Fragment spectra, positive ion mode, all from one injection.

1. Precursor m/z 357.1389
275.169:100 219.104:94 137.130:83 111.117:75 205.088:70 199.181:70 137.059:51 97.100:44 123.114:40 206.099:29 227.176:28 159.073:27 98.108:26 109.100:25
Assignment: Fragments with one fitting formula: 111.117 C8H15+, 97.100 C7H13+. RT 3.2 min.

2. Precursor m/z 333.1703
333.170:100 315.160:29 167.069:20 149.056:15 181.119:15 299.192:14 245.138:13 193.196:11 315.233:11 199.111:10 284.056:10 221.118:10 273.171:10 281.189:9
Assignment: Tentative composition C19H25O5+. The call may need more than this one scan. RT 4.3 min.

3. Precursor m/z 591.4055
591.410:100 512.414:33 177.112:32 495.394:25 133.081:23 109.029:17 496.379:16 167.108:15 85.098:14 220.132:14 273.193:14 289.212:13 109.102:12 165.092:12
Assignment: Fragments with one fitting formula: 109.102 C8H13+, 109.029 C6H5O2+. RT 6.1 min.

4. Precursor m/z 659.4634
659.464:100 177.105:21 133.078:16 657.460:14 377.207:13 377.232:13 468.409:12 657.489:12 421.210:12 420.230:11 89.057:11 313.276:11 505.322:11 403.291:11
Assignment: Tentative composition C34H68NaO10+. This ion alone may not settle the call. RT 8.2 min.

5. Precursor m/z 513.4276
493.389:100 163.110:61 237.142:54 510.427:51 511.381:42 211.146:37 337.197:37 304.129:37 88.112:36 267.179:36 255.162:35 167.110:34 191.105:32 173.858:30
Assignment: Tentative composition C32H58NaO3+. This ion alone may not settle the call. RT 8.6 min.

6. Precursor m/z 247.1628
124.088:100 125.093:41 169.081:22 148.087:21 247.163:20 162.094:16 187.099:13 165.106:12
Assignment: Tentative composition C11H23N2O4+. This scan alone may not settle the call. RT 8.6 min.

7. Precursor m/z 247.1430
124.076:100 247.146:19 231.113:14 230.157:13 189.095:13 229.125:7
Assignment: Tentative composition C14H19N2O2+. RT 8.8 min.
Peak assignments: 247.146 = precursor | 231.113 = C13H15N2O2+ (CH4 lost) | 124.076 = C7H10NO+

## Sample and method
Sample origin: Homo sapiens
Instrument: maXis
Study design: Skin swabs from the faces of 6 volunteers were profiled by MS/MS before and during daily use of a facial cleanser. Samples came from several face locations at a washout baseline and at several times after first use and after 2 weeks of use. The design tests how the cleanser changes the skin chemistry over time.
Preparation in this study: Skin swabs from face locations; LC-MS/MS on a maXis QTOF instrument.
Treatment: Colgate facial cleanser
Time: day 1, 0 hours after first use
Material: facial skin swab
Data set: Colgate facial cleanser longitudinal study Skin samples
Keywords: Facial cleanser, skin, temporal
MassIVE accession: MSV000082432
